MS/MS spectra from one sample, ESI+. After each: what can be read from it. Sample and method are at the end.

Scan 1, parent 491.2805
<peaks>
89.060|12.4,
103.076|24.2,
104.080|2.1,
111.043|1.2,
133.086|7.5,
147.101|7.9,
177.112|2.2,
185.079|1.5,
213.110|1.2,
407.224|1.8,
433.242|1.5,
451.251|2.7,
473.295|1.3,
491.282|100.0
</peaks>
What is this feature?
Best ion formula, uncertain: C22H44NaO10+. RT = 3.9 min.
Peak assignments: 89.060 C4H9O2+; 103.076 C5H11O2+; 147.101 C7H15O3+; 177.112 C8H17O4+; 185.079 C7H14NaO4+; 213.110 C9H18NaO4+; 491.282 C22H44NaO10+ (precursor)

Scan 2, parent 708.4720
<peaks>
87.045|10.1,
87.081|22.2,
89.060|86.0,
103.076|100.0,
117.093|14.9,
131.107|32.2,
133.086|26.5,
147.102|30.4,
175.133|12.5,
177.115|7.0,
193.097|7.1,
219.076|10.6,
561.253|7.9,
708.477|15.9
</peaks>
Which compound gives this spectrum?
Likely formula C32H66O15 ([M+NH4]+, ion C32H70NO15+). Likely class: Organooxygen compounds. RT = 3.9 min.
Peak assignments: 87.045 C4H7O2+; 87.081 C5H11O+; 89.060 C4H9O2+; 103.076 C5H11O2+; 117.093 C6H13O2+; 131.107 C7H15O2+; 147.102 C7H15O3+; 175.133 C9H19O3+; 708.477 C32H70NO15+ (precursor)

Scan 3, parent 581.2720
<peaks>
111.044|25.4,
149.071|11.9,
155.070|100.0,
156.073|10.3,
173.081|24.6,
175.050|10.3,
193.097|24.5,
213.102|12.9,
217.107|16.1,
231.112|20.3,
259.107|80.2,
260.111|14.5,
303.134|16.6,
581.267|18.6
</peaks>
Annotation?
Tentative formulas, best first: C28H41N2O11+, score 0.19. RT = 3.9 min

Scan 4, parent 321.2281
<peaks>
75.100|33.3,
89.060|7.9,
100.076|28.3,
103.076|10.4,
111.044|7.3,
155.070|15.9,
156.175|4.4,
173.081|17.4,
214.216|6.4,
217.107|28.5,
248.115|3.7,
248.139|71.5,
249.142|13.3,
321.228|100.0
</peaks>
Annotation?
[M+H]+ of C17H28N4O2; a weak lead is CCN(CC)C(=O)Nc1ccc(C)c(NC(=O)N(CC)CC)c1 or something close to it. RT = 3.9 min.
Peak assignments: 100.076 C5H10NO+; 103.076 C5H11O2+; 111.044 C6H7O2+; 156.175 C10H22N+; 248.139 C13H18N3O2+; 321.228 C17H29N4O2+ (precursor)
Ranked candidates for C17H28N4O2 [M+H]+: CCN(CC)C(=O)Nc1ccc(C)c(NC(=O)N(CC)CC)c1 0.31; CCN(CC)C(=O)Nc1cccc(NC(=O)N(CC)CC)c1C 0.04; none of these 0.65

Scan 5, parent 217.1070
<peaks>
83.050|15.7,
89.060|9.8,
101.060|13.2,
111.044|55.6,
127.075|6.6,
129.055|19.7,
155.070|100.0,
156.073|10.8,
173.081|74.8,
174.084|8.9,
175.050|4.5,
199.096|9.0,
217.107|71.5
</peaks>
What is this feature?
Best ion formula, uncertain: C11H13N4O+. Possibly formed in the source. RT = 3.9 min.
Peak assignments: 83.050 C5H7O+; 199.096 C11H11N4+; 217.107 C11H13N4O+ (precursor)

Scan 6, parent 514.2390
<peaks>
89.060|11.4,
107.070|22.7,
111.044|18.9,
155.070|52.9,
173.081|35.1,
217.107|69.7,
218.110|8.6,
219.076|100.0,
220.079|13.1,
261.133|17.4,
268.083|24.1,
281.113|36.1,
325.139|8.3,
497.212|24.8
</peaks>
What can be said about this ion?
Best ion formula, uncertain: C23H36N3O10+. RT = 3.9 min.
Peak assignments: 89.060 C4H9O2+; 107.070 C4H11O3+; 111.044 C6H7O2+; 217.107 C10H17O5+; 219.076 C11H11N2O3+; 261.133 C12H21O6+; 268.083 C12H14NO6+; 281.113 C13H17N2O5+; 325.139 C15H21N2O6+; 497.212 C23H33N2O10+

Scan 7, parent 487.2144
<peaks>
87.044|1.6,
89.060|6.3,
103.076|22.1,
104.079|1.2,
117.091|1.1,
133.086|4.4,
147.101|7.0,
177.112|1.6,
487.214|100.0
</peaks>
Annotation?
Likely formula C21H36O11 ([M+Na]+, ion C21H36NaO11+). This ion alone may not settle the call. RT = 3.9 min.
Peak assignments: 87.044 C4H7O2+; 89.060 C4H9O2+; 103.076 C5H11O2+; 117.091 C6H13O2+; 147.101 C7H15O3+; 177.112 C8H17O4+; 487.214 C21H36NaO11+ (precursor)

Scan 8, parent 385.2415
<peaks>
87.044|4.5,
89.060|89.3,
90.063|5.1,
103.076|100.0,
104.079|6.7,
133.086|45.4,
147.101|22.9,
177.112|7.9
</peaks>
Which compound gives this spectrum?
Tentatively COCCOCCOCCOCCOCCOCCOCCOCCO (C17H36O9, [M+H]+). Likely class: Organooxygen compounds. RT = 4.0 min.
Peak assignments: 87.044 C4H7O2+; 89.060 C4H9O2+; 103.076 C5H11O2+; 147.101 C7H15O3+; 177.112 C8H17O4+
Ranked candidates for C17H36O9 [M+H]+: COCCOCCOCCOCCOCCOCCOCCOCCO 0.53; none of these 0.47

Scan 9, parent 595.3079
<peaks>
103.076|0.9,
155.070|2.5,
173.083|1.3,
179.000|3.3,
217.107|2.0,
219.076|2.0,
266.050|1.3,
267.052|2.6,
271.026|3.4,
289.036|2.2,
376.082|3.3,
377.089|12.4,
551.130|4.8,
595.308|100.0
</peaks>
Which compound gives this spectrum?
Composition C26H52KO12+; not identified further. This ion alone may not settle the call. RT = 4.0 min

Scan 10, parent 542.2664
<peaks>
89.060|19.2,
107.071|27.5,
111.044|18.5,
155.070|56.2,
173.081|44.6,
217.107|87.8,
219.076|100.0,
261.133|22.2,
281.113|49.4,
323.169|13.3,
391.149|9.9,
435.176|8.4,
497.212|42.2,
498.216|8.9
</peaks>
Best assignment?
Losses from the precursor: C2H7N to 497.212. By mass alone: 89.060 C4H9O2+. Possible markers: 89.060 (polyethylene glycol unit). RT = 4.0 min

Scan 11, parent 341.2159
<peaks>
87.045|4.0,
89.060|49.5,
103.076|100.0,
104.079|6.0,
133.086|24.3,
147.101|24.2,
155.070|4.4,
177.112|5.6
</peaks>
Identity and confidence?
[M+H]+ of C15H32O8; a weak lead is COCCOCCOCCOCCOCCOCCOCCO or something close to it. Likely class: Organooxygen compounds. RT = 4.0 min.
Peak assignments: 87.045 C4H7O2+; 89.060 C4H9O2+; 103.076 C5H11O2+; 147.101 C7H15O3+; 177.112 C8H17O4+
Ranked candidates for C15H32O8 [M+H]+: COCCOCCOCCOCCOCCOCCOCCO 0.49; none of these 0.51

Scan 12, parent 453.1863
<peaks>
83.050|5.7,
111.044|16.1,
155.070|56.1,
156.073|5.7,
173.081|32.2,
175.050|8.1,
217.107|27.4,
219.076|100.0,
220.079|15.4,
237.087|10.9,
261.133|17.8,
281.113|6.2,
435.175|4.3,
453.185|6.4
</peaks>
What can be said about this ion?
Tentative formulas, best first: C25H29N2O4S+, score 0.13. RT = 4.0 min

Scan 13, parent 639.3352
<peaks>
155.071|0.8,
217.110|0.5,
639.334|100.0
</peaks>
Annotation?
Likely formula C28H56O13 ([M+K]+, ion C28H56KO13+). Likely class: Organooxygen compounds. This ion alone may not settle the call. RT = 4.0 min.
Peak assignments: 217.110 C10H17O5+; 639.334 C28H56KO13+ (precursor)

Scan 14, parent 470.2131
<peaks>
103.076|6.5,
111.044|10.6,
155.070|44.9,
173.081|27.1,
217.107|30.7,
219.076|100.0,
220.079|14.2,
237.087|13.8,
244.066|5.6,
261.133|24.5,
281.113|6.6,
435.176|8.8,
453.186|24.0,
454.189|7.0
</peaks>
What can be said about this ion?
Tentative formulas, best first: C25H32N3O4S+, score 0.21. Losses from the precursor: NH3 to 453.186. RT = 4.0 min

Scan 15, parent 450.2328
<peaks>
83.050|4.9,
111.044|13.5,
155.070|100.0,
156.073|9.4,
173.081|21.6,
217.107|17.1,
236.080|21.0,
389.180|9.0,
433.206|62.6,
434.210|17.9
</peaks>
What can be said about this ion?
[M+NH4]+ of C20H32O10, probably 1,4,7,14,17,20-hexaoxacyclohexacosane-8,13,21,26-tetrone, O=C1CCCCC(=O)OCCOCCOC(=O)CCCCC(=O)OCCOCCO1. Likely class: Carboxylic acids and derivatives. RT = 4.0 min.
Peak assignments: 83.050 C5H7O+; 111.044 C6H7O2+; 217.107 C10H17O5+; 389.180 C18H29O9+; 433.206 C20H33O10+
Ranked candidates for C20H32O10 [M+NH4]+: 1,4,7,14,17,20-hexaoxacyclohexacosane-8,13,21,26-tetrone, O=C1CCCCC(=O)OCCOCCOC(=O)CCCCC(=O)OCCOCCO1 0.74; none of these 0.26

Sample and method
Organism: Homo sapiens
MS platform: Q Exactive
Preparation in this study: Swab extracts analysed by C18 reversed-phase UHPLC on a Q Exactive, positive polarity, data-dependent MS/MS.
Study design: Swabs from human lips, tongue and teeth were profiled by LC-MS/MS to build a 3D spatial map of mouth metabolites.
Method: C18 RP-UHPLC, Q Exactive, positive mode
Material: mouth swab
Study: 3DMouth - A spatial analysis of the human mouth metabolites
